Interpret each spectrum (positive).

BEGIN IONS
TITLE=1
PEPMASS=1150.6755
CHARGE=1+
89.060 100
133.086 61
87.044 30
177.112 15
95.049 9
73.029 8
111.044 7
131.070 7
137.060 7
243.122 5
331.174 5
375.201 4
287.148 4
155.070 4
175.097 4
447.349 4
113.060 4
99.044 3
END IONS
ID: Low-mass fragments fit 133.086 C6H13O3+, 111.044 C6H7O2+, 95.049 C6H7O+, 89.060 C4H9O2+, 87.044 C4H7O2+, 73.029 C3H5O2+. Observed at 3.5 min.

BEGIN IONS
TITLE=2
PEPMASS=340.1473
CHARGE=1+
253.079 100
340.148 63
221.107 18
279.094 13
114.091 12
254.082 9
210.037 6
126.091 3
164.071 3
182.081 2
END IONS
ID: [M+H]+ of C19H21N3OS; best candidate, uncertain: Quetiapine Hydroxy Impurity, OCCN1CCN(C2=Nc3ccccc3Sc3ccccc32)CC1. Observed at 3.5 min.
Possible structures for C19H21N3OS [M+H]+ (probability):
Quetiapine Hydroxy Impurity, OCCN1CCN(C2=Nc3ccccc3Sc3ccccc32)CC1: 70%
[CH2-][S+]1C2=C(C=C=C2)C(N2CCN(CCO)CC2)=Nc2ccccc21 (in silico): 3%
not listed: 27%
Annotated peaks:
m/z 114.091 C6H12NO+
m/z 210.037 C13H8NS+
m/z 221.107 C15H13N2+
m/z 253.079 C15H13N2S+
m/z 279.094 C17H15N2S+
m/z 340.148 C19H22N3OS+ (precursor)

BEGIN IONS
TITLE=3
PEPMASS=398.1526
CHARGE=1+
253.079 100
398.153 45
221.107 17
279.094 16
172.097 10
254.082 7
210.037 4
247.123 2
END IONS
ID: [M+H]+ of C21H23N3O3S, probably O=C(O)COCCN1CCN(C2=Nc3ccccc3Sc3ccccc32)CC1. Class: Benzothiazepines. Observed at 3.6 min.
Possible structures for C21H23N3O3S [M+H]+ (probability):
O=C(O)COCCN1CCN(C2=Nc3ccccc3Sc3ccccc32)CC1: 75%
not listed: 25%
Annotated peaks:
m/z 172.097 C8H14NO3+
m/z 210.037 C13H8NS+ (piece *C1=Nc2ccccc2Sc2ccccc21)
m/z 221.107 C15H13N2+
m/z 253.079 C15H13N2S+
m/z 279.094 C17H15N2S+
m/z 398.153 C21H24N3O3S+ (precursor)

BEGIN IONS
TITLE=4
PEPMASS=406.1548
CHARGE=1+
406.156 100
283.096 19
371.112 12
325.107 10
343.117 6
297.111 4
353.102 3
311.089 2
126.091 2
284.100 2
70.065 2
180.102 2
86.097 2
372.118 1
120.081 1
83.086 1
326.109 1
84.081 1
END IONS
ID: The ion is C21H25N3NaO2S+. This ion alone may not settle the call. Observed at 3.6 min.

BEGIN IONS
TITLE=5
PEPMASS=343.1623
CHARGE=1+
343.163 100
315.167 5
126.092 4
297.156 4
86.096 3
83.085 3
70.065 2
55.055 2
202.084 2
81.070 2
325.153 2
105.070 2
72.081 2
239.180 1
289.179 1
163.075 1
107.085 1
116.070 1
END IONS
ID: C17H24N2NaO4+; most likely C17H24N2O4 as [M+Na]+. No structure assigned. This ion alone may not settle the call. Observed at 3.7 min.
Annotated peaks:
m/z 55.055 C4H7+
m/z 70.065 C4H8N+
m/z 72.081 C4H10N+
m/z 81.070 C6H9+
m/z 83.085 C6H11+
m/z 86.096 C5H12N+
m/z 105.070 C8H9+
m/z 107.085 C8H11+
m/z 116.070 C5H10NO2+
m/z 126.092 C7H12NO+
m/z 163.075 C10H11O2+
m/z 202.084 C10H13NNaO2+
m/z 297.156 C16H22N2NaO2+
m/z 315.167 C16H24N2NaO3+
m/z 325.153 C17H22N2NaO3+
m/z 343.163 C17H24N2NaO4+ (precursor)

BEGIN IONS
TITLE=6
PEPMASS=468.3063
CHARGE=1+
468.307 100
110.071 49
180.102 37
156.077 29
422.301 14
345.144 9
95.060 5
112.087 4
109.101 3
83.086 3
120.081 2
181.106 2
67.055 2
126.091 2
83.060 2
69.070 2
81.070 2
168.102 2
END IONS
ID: Tentative composition C24H42N3O6+. Observed at 3.8 min.
Annotated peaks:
m/z 67.055 C5H7+
m/z 83.086 C6H11+
m/z 95.060 C5H7N2+
m/z 109.101 C8H13+
m/z 110.071 C5H8N3+
m/z 112.087 C5H10N3+
m/z 120.081 C8H10N+
m/z 126.091 C7H12NO+
m/z 156.077 C6H10N3O2+
m/z 180.102 C10H14NO2+
m/z 422.301 C23H40N3O4+
m/z 468.307 C24H42N3O6+ (precursor)

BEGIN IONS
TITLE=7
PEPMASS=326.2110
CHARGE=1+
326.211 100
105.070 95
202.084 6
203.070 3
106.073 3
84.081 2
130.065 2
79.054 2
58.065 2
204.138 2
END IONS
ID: Tentative composition C21H28NO2+. Observed at 3.8 min.
Annotated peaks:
m/z 105.070 C8H9+
m/z 326.211 C21H28NO2+ (precursor)

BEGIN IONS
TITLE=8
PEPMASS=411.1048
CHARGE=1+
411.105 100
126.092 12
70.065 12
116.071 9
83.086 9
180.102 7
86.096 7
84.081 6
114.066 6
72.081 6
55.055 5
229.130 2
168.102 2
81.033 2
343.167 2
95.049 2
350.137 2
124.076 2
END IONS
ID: Low-mass fragments fit 126.092 C7H12NO+, 116.071 C5H10NO2+, 114.066 C4H8N3O+, 86.096 C5H12N+, 84.081 C5H10N+, 83.086 C6H11+, 72.081 C4H10N+, 70.065 C4H8N+, 55.055 C4H7+. Observed at 3.8 min.

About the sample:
Species: Homo sapiens
Instrument: Q Exactive
Method: C18 RP UHPLC positive, Q Exactive
Material: stool
Treatment: stored in buffer
Title: Neurogerm Core buffer-stored samples.
Tags: GNPS, Metabolomics, Stool, Feces, Buffered, Optimization
MassIVE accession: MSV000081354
